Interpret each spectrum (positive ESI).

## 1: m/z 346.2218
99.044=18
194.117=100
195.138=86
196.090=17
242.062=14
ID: Small ions: 99.044 C5H7O2+. Tentative formulas, best first: C17H32NO6+, score 0.08.

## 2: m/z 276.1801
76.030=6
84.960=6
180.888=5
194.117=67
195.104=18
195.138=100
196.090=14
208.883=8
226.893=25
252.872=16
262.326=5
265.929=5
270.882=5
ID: Tentative formulas, best first: C13H26NO5+, score 0.29.

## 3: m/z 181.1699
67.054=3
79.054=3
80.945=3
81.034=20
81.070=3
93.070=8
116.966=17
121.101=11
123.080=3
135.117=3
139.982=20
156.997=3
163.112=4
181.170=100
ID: Small ions: 121.101 C9H13+, 93.070 C7H9+, 81.070 C6H9+, 79.054 C6H7+, 67.054 C5H7+.

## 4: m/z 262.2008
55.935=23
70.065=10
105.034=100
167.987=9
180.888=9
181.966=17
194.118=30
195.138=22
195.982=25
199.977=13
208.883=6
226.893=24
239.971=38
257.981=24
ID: Fragments: 195.138 C12H19O2+, 105.034 C7H5O+. Tentative composition C13H28NO4+. Much of the strong signal is not assigned to this ion.

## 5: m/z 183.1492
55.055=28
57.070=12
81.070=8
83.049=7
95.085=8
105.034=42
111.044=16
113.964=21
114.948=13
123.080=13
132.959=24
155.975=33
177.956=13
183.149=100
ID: Small ions: 123.080 C8H11O+, 95.085 C7H11+, 81.070 C6H9+, 57.070 C4H9+, 55.055 C4H7+.

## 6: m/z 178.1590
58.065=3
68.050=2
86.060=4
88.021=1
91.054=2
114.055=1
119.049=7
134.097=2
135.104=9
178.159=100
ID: Peaks explained: 134.097 C9H12N+, 91.054 C7H7+, 68.050 C4H6N+, 58.065 C3H8N+. Likely formula C12H19N ([M+H]+, ion C12H20N+).

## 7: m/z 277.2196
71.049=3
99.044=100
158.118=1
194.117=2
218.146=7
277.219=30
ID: Tentative formulas, best first: C15H33O2S+, score 0.10.

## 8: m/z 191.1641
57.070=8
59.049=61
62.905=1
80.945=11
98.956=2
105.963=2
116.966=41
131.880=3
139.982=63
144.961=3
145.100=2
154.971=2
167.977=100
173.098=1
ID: Peaks explained: 59.049 C3H7O+, 57.070 C4H9+. Likely formula C10H22O3 ([M+H]+, ion C10H23O3+). Much of the strong signal is not assigned to this ion.

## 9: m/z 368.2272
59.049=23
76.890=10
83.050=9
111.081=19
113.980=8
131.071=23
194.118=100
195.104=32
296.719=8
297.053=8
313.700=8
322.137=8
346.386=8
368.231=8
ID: Tentative formulas, best first: C16H34NO8+, score 0.70. The first would be C16H30O8 as [M+NH4]+. Under C16H34NO8+: main product ions: 194.118 C11H16NO2+, 131.071 C6H11O3+, 59.049 C3H7O+.

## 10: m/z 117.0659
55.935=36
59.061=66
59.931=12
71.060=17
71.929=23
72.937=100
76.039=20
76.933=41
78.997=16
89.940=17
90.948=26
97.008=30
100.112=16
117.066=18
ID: Precursor loses CH2O2 to 71.060. Tentative composition C4H9N2O2+. Much of the strong signal is not assigned to this ion.

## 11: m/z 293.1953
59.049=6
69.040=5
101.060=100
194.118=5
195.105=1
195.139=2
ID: Fragment formulas: 101.060 C5H9O2+, 59.049 C3H7O+. Likely formula C14H28O6 ([M+H]+, ion C14H29O6+).

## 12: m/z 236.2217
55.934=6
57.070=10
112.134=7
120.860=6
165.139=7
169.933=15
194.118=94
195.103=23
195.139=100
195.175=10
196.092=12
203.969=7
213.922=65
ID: Unknown.

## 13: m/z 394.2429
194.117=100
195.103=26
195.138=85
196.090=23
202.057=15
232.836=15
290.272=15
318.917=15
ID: Tentative formulas, best first: C18H36NO8+, score 0.47.

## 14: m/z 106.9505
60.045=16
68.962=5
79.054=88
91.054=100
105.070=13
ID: Unassigned.

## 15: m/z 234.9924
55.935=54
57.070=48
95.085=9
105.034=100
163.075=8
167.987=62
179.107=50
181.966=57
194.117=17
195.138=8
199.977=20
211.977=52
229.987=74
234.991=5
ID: Not annotated.

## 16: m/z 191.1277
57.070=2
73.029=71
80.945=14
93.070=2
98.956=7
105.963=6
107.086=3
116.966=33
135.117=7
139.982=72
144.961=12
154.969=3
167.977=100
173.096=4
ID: Small ions: 73.029 C3H5O2+.
